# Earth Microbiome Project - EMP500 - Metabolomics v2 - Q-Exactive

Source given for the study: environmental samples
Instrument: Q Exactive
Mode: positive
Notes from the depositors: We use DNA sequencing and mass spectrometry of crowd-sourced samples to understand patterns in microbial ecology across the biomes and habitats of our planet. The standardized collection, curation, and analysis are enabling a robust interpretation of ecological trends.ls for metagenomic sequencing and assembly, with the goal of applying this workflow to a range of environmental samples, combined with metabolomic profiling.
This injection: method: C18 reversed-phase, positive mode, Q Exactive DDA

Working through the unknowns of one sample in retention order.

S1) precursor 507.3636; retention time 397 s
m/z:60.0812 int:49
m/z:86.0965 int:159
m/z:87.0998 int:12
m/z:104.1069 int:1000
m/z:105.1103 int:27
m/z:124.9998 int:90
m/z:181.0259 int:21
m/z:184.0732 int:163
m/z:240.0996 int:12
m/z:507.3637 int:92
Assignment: Probably LPC O-18:2, C26H52NO6P, as [M+H]+. The selected precursor is its M+1 isotope peak. (p = 0.88)

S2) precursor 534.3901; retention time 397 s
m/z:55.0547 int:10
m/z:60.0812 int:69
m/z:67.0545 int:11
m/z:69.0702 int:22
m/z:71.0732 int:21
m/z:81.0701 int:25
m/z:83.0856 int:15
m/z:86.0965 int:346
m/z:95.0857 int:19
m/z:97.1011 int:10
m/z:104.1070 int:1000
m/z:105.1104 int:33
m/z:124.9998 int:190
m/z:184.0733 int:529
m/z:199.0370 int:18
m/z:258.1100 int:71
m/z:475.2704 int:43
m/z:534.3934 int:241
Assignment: C28H57NO6P+; most likely C28H56NO6P as [M+H]+. No structure assigned. Likely class: Glycerophospholipids. (p = 0.93).
Peaks:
  60.0812: C3H10N+
  86.0965: C5H12N+
  104.1070: C5H14NO+
  124.9998: C2H6O4P+
  184.0733: C5H15NO4P+
  258.1100: C8H21NO6P+
  534.3934: C28H57NO6P+ precursor

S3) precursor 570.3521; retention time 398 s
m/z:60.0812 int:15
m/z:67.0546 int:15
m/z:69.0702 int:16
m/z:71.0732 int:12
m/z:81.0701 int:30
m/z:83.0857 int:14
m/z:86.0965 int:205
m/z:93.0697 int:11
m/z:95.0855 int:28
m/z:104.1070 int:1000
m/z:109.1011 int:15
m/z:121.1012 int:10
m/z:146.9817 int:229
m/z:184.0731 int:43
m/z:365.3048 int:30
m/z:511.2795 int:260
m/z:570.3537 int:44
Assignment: C28H54NNaO7P+; most likely C28H54NO7P as [M+Na]+. No structure assigned. Likely class: Glycerophospholipids. (p = 0.89).
Peaks:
  86.0965: C5H12N+
  104.1070: C5H14NO+
  146.9817: C2H5NaO4P+
  511.2795: C25H45NaO7P+ (loss of C3H9N)
  570.3537: C28H54NNaO7P+ precursor

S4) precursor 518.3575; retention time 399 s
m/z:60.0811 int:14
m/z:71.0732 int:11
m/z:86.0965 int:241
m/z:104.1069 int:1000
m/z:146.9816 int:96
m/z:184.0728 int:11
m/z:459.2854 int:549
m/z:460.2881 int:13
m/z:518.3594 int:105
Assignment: Probably LPC O-17:0, C25H54NO6P, as [M+Na]+. (p = 0.74).
Peaks:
  86.0965: C5H12N+
  104.1069: C5H14NO+
  146.9816: C2H5NaO4P+
  459.2854: C22H45NaO6P+ (loss of C3H9N)
  518.3594: C25H54NNaO6P+ precursor

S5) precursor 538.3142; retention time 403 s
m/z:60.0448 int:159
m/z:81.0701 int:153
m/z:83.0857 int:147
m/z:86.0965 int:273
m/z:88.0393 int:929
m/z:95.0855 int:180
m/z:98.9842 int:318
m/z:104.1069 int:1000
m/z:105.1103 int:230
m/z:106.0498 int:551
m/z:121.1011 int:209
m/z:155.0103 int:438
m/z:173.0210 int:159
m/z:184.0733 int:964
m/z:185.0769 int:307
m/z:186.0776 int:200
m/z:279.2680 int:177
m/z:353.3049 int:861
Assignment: A weak lead: LPS 19:1, C25H48NO9P, [M+H]+. (p = 0.65).
Peaks:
  60.0448: C2H6NO+
  81.0701: C6H9+
  83.0857: C6H11+
  86.0965: C5H12N+
  88.0393: C3H6NO2+
  95.0855: C7H11+
  98.9842: H4O4P+
  104.1069: C5H14NO+
  106.0498: C3H8NO3+
  121.1011: C9H13+
  155.0103: C3H8O5P+
  173.0210: C3H10O6P+
  184.0733: C5H15NO4P+
  279.2680: C19H35O+
  353.3049: C22H41O3+ (loss of C3H8NO6P)

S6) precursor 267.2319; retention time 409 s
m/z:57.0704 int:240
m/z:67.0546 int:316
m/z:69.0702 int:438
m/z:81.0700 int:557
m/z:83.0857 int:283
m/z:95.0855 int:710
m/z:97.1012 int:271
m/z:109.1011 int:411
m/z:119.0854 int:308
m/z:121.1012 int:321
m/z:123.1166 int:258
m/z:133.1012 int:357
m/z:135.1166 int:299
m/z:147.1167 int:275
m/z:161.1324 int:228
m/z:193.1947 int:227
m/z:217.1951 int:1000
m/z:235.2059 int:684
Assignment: A weak lead: FA 16:1;O methyl ester, C17H32O3, [M+H-H2O]+. (p = 0.55).
Peaks:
  57.0704: C4H9+
  67.0546: C5H7+
  69.0702: C5H9+ (loss of C12H22O2)
  81.0700: C6H9+ (loss of C11H22O2)
  83.0857: C6H11+ (loss of C11H20O2)
  95.0855: C7H11+ (loss of C10H20O2)
  97.1012: C7H13+ (loss of C10H18O2)
  109.1011: C8H13+ (loss of C9H18O2)
  119.0854: C9H11+ (loss of C8H20O2)
  121.1012: C9H13+ (loss of C8H18O2)
  123.1166: C9H15+ (loss of C8H16O2)
  133.1012: C10H13+ (loss of C7H18O2)
  135.1166: C10H15+ (loss of C7H16O2)
  193.1947: C14H25+ (loss of C3H6O2)
  217.1951: C16H25+ (loss of CH6O2)
  235.2059: C16H27O+ (loss of CH4O)

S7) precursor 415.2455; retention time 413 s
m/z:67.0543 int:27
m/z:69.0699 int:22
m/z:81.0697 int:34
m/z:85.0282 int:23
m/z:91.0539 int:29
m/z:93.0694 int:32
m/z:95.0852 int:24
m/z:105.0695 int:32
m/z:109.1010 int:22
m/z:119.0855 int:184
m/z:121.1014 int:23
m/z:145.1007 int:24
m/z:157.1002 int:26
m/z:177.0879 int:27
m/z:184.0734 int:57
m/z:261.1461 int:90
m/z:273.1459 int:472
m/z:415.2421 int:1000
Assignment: Formula candidates: C23H36NaO5+ (93% of fragment height). Fragments with one fitting formula: 119.0855 C9H11+, 105.0695 C8H9+, 95.0852 C7H11+, 93.0694 C7H9+, 91.0539 C7H7+, 81.0697 C6H9+, 67.0543 C5H7+.

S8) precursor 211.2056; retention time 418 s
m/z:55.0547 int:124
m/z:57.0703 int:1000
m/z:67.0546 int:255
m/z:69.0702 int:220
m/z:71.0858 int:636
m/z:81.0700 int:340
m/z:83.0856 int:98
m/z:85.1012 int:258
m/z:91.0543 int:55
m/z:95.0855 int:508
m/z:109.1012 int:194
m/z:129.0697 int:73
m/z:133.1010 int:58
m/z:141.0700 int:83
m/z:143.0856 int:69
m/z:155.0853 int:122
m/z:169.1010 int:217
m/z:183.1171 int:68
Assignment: Tentatively Myristic acid, CCCCCCCCCCCCCC(=O)O or a related isomer (C14H28O2, [M+H-H2O]+). Likely class: Fatty Acyls. (p = 0.54).
Ranked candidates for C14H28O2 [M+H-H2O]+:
  Myristic acid, CCCCCCCCCCCCCC(=O)O 37%
  2-hydroxytetradecan-5-one, CCCCCCCCCC(=O)CCC(C)O 8%
  1-hydroxytetradecan-4-one, CCCCCCCCCCC(=O)CCCO 5%
  not listed 50%
Peaks:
  55.0547: C4H7+ (loss of C10H20O)
  57.0703: C4H9+ (loss of C10H18O)
  67.0546: C5H7+ (loss of C9H20O)
  69.0702: C5H9+ (loss of C9H18O)
  71.0858: C5H11+ (loss of C9H16O)
  81.0700: C6H9+ (loss of C8H18O)
  83.0856: C6H11+ (loss of C8H16O)
  85.1012: C6H13+ (loss of C8H14O)
  95.0855: C7H11+ (loss of C7H16O)
  109.1012: C8H13+ (loss of C6H14O)

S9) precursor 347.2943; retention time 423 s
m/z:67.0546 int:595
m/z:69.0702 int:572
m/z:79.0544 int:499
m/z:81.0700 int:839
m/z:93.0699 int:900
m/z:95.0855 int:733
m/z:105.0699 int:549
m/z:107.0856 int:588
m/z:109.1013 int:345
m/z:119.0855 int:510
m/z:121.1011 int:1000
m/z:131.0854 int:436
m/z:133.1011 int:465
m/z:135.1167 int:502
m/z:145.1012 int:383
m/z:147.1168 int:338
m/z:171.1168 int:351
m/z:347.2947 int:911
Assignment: A weak lead: FA 23:4, C23H38O2, [M+H]+. (p = 0.68).
Peaks:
  67.0546: C5H7+
  69.0702: C5H9+
  79.0544: C6H7+
  81.0700: C6H9+
  93.0699: C7H9+
  95.0855: C7H11+
  105.0699: C8H9+
  107.0856: C8H11+
  109.1013: C8H13+
  119.0855: C9H11+
  121.1011: C9H13+
  131.0854: C10H11+
  133.1011: C10H13+
  135.1167: C10H15+
  145.1012: C11H13+
  147.1168: C11H15+
  171.1168: C13H15+ (loss of C10H24O2)
  347.2947: C23H39O2+ precursor

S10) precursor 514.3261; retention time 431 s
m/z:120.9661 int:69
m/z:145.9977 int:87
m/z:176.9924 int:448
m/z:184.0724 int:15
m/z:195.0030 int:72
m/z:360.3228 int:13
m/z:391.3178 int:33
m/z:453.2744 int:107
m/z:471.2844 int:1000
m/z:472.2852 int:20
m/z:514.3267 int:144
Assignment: Probably LPE O-20:2, C25H50NO6P, as [M+Na]+. (p = 0.79).
Peaks:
  145.9977: C2H6NNaO3P+
  176.9924: C3H7NaO5P+
  195.0030: C3H9NaO6P+
  453.2744: C23H43NaO5P+ (loss of C2H7NO)
  471.2844: C23H45NaO6P+ (loss of C2H5N)
  514.3267: C25H50NNaO6P+ precursor

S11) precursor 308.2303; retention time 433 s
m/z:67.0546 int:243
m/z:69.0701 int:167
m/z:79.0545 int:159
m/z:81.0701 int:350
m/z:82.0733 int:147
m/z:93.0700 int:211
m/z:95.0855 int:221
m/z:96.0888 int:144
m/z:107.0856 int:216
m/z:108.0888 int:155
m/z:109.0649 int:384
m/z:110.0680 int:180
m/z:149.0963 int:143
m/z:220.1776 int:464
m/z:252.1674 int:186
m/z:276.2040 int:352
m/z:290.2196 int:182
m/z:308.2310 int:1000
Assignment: Ion formula C19H31O3+; adduct and structure open. The selected precursor is its M+1 isotope peak. (p = 0.97)

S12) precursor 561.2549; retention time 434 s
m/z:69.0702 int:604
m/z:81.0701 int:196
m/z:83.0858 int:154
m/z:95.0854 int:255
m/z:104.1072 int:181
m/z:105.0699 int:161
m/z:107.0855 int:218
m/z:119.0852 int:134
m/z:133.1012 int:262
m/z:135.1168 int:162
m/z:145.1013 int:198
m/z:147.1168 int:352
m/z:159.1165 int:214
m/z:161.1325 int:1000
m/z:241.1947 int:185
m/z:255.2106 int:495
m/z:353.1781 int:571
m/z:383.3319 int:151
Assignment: Tentative composition C27H45O8S2+. Likely class: Steroids and steroid derivatives. (p = 0.74).
Peaks:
  69.0702: C5H9+
  81.0701: C6H9+
  83.0858: C6H11+
  95.0854: C7H11+
  105.0699: C8H9+
  107.0855: C8H11+
  119.0852: C9H11+
  133.1012: C10H13+
  135.1168: C10H15+
  145.1013: C11H13+
  147.1168: C11H15+
  159.1165: C12H15+
  161.1325: C12H17+
  241.1947: C18H25+
  255.2106: C19H27+
  353.1781: C19H29O4S+

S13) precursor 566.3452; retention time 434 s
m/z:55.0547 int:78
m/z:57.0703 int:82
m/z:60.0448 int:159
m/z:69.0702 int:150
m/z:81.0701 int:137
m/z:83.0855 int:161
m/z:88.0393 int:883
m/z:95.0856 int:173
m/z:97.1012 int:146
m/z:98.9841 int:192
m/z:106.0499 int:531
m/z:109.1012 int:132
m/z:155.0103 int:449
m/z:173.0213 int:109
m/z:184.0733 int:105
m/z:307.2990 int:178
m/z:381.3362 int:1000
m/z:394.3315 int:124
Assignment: A weak lead: LPS 21:1, C27H52NO9P, [M+H]+. (p = 0.58).
Peaks:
  55.0547: C4H7+
  57.0703: C4H9+
  60.0448: C2H6NO+
  69.0702: C5H9+
  81.0701: C6H9+
  83.0855: C6H11+
  88.0393: C3H6NO2+
  95.0856: C7H11+
  97.1012: C7H13+
  98.9841: H4O4P+
  106.0499: C3H8NO3+
  109.1012: C8H13+
  155.0103: C3H8O5P+
  173.0213: C3H10O6P+
  184.0733: C5H15NO4P+
  307.2990: C21H39O+
  381.3362: C24H45O3+ (loss of C3H8NO6P)
  394.3315: C24H44NO3+ (loss of C3H9O6P)

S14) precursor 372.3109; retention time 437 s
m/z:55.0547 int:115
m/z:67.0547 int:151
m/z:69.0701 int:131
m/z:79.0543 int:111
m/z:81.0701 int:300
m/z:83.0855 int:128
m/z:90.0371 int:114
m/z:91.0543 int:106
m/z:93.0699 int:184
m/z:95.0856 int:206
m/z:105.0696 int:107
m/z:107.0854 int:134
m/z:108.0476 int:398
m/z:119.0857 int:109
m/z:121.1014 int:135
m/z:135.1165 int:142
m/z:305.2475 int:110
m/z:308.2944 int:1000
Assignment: Tentative composition C21H42NO4+. (p = 0.80).
Peaks:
  55.0547: C4H7+
  67.0547: C5H7+
  69.0701: C5H9+
  79.0543: C6H7+
  81.0701: C6H9+
  83.0855: C6H11+
  91.0543: C7H7+
  93.0699: C7H9+
  95.0856: C7H11+
  105.0696: C8H9+
  107.0854: C8H11+
  119.0857: C9H11+
  121.1014: C9H13+
  135.1165: C10H15+
  305.2475: C20H33O2+ (loss of CH9NO2)
  308.2944: C20H38NO+ (loss of CH2O2 + H2O)

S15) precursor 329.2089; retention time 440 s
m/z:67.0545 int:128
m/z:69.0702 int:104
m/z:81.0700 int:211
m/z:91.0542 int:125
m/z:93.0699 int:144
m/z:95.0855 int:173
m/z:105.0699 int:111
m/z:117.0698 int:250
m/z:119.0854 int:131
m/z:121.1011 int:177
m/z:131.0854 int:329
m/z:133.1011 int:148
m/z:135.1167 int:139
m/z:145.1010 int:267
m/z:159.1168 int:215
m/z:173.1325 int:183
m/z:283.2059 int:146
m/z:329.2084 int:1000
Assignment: C19H30NaO3+; most likely C19H30O3 as [M+Na]+. No structure assigned. (p = 0.72).
Ranked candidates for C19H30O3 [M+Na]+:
  CC12CC(O)C3C(CCC4CC(O)CCC43C)C1CCC2=O 28%
  CC12CCC3C(CC(O)C4CC(O)CCC43C)C1CCC2=O 6%
  not listed 66%
Peaks:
  67.0545: C5H7+
  69.0702: C5H9+
  81.0700: C6H9+
  91.0542: C7H7+
  93.0699: C7H9+
  95.0855: C7H11+
  105.0699: C8H9+
  117.0698: C9H9+
  119.0854: C9H11+
  121.1011: C9H13+
  131.0854: C10H11+ (loss of C9H19NaO3)
  133.1011: C10H13+ (loss of C9H17NaO3)
  135.1167: C10H15+ (loss of C9H15NaO3)
  145.1010: C11H13+ (loss of C8H17NaO3)
  159.1168: C12H15+ (loss of C7H15NaO3)
  173.1325: C13H17+ (loss of C6H13NaO3)
  329.2084: C19H30NaO3+ precursor

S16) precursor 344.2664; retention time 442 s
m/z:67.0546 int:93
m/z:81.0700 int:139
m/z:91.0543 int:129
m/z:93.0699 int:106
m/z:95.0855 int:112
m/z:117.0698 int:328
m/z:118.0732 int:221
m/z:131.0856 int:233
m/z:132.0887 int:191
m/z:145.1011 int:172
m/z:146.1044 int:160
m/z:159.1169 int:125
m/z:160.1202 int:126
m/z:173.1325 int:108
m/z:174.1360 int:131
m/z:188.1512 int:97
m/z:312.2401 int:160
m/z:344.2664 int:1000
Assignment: Ion formula C23H35O2+; adduct and structure open. The selected precursor is its M+1 isotope peak. (p = 0.95)

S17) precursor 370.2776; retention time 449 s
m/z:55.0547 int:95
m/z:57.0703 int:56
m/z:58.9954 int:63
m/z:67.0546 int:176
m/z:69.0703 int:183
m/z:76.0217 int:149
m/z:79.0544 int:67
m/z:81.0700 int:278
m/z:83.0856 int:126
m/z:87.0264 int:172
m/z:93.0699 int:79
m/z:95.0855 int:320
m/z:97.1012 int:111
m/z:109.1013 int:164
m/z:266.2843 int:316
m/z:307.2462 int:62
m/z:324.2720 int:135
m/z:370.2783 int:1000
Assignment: Tentative composition C21H40NO2S+. (p = 0.66).
Ranked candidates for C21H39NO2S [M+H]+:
  CCCCCCCCC=CCCCCCCCC1NC(C(=O)O)CS1 (in silico) 16%
  not listed 84%
Peaks:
  55.0547: C4H7+
  57.0703: C4H9+
  58.9954: C2H3S+
  67.0546: C5H7+
  69.0703: C5H9+
  76.0217: C2H6NS+
  79.0544: C6H7+
  81.0700: C6H9+
  83.0856: C6H11+
  87.0264: C4H7S+
  93.0699: C7H9+
  95.0855: C7H11+
  97.1012: C7H13+
  109.1013: C8H13+
  266.2843: C18H36N+ (loss of C3H4O2S)
  307.2462: C20H35S+ (loss of CH5NO2)
  324.2720: C20H38NS+ (loss of CH2O2)
  370.2783: C21H40NO2S+ precursor

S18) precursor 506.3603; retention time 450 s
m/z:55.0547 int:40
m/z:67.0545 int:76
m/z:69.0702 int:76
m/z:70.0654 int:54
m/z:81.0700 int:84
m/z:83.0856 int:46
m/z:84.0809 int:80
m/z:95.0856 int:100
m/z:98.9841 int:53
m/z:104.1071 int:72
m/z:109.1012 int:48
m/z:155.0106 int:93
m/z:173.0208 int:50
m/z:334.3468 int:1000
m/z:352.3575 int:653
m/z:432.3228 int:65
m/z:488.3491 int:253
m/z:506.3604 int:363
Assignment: A weak lead: LPE O-21:2, C26H52NO6P, [M+H]+. (p = 0.61).
Peaks:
  55.0547: C4H7+
  67.0545: C5H7+
  69.0702: C5H9+
  70.0654: C4H8N+
  81.0700: C6H9+
  83.0856: C6H11+
  84.0809: C5H10N+
  95.0856: C7H11+
  98.9841: H4O4P+
  104.1071: C5H14NO+
  109.1012: C8H13+
  155.0106: C3H8O5P+
  173.0208: C3H10O6P+
  334.3468: C23H44N+ (loss of C3H9O6P)
  352.3575: C23H46NO+ (loss of C3H7O5P)
  432.3228: C23H47NO4P+ (loss of C3H6O2)
  488.3491: C26H51NO5P+ (loss of H2O)
  506.3604: C26H53NO6P+ precursor

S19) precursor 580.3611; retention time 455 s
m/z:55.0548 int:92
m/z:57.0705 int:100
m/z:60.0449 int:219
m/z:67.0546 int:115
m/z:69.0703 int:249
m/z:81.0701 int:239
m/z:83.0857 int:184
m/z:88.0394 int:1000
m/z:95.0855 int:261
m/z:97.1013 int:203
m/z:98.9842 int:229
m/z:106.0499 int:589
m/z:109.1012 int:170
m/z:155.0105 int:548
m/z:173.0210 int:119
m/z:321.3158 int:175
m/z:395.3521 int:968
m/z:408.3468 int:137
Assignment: A weak lead: LPS 22:1, C28H54NO9P, [M+H]+. (p = 0.56).
Peaks:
  55.0548: C4H7+
  57.0705: C4H9+
  60.0449: C2H6NO+
  67.0546: C5H7+
  69.0703: C5H9+
  81.0701: C6H9+
  83.0857: C6H11+
  88.0394: C3H6NO2+
  95.0855: C7H11+
  97.1013: C7H13+
  98.9842: H4O4P+
  106.0499: C3H8NO3+
  109.1012: C8H13+
  155.0105: C3H8O5P+
  173.0210: C3H10O6P+
  321.3158: C22H41O+
  395.3521: C25H47O3+ (loss of C3H8NO6P)
  408.3468: C25H46NO3+ (loss of C3H9O6P)

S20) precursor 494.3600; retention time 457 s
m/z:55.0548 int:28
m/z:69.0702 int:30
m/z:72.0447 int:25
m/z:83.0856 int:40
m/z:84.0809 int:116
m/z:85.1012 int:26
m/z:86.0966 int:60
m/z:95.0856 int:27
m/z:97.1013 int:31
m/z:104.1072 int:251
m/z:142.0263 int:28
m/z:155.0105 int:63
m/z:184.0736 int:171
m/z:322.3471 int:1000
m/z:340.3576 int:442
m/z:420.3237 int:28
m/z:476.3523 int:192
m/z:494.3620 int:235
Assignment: Probably LPE O-20:1, C25H52NO6P, as [M+H]+. (p = 0.89).
Peaks:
  84.0809: C5H10N+
  86.0966: C5H12N+
  104.1072: C5H14NO+
  155.0105: C3H8O5P+
  184.0736: C5H15NO4P+
  322.3471: C22H44N+ (loss of C3H9O6P)
  340.3576: C22H46NO+ (loss of C3H7O5P)
  494.3620: C25H53NO6P+ precursor

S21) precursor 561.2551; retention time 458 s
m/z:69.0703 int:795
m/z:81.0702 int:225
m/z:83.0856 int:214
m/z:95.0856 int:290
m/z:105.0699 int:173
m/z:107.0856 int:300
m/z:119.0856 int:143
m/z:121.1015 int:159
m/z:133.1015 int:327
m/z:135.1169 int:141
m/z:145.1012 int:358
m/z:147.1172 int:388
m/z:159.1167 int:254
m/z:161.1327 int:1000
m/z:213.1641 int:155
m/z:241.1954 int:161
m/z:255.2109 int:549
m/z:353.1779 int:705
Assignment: Tentative composition C27H45O8S2+. Likely class: Steroids and steroid derivatives. (p = 0.74).
Peaks:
  69.0703: C5H9+
  81.0702: C6H9+
  83.0856: C6H11+
  95.0856: C7H11+
  105.0699: C8H9+
  107.0856: C8H11+
  119.0856: C9H11+
  121.1015: C9H13+
  133.1015: C10H13+
  135.1169: C10H15+
  145.1012: C11H13+
  147.1172: C11H15+
  159.1167: C12H15+
  161.1327: C12H17+
  213.1641: C16H21+
  241.1954: C18H25+
  255.2109: C19H27+
  353.1779: C19H29O4S+

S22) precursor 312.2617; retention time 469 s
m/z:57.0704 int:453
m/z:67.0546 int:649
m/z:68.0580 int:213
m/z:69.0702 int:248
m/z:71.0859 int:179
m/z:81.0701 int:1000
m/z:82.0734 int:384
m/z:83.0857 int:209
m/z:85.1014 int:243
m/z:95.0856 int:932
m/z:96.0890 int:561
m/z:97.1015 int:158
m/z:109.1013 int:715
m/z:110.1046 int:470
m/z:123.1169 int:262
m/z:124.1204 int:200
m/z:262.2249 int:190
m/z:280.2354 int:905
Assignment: A weak lead: FA 18:2;O methyl ester, C19H34O3, [M+H]+. The selected precursor is its M+1 isotope peak. (p = 0.62)

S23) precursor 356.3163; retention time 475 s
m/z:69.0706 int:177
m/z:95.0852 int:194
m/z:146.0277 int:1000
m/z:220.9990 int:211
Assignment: Tentative composition C21H42NO3+. This scan alone may not settle the call.

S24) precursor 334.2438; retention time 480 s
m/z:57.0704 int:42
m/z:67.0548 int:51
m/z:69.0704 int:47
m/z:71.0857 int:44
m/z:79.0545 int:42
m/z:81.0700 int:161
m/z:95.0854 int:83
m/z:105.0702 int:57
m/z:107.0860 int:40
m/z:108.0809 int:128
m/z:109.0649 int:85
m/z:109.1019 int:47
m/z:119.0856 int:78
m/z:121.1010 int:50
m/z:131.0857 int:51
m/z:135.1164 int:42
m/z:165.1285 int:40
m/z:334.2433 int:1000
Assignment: Fragments with one fitting formula: 131.0857 C10H11+, 121.1010 C9H13+, 119.0856 C9H11+, 109.0649 C7H9O+, 108.0809 C7H10N+, 107.0860 C8H11+, 105.0702 C8H9+, 95.0854 C7H11+, 81.0700 C6H9+, 79.0545 C6H7+, 71.0857 C5H11+, 69.0704 C5H9+, 67.0548 C5H7+, 57.0704 C4H9+.

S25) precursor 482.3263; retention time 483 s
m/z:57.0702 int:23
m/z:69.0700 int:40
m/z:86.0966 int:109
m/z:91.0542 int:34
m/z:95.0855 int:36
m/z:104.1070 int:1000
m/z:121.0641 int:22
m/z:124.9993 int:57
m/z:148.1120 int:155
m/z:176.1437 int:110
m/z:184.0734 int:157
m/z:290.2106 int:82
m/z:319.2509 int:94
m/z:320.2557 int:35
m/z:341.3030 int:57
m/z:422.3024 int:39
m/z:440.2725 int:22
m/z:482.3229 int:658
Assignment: Fragments with one fitting formula: 148.1120 C10H14N+, 104.1070 C5H14NO+, 86.0966 C5H12N+.
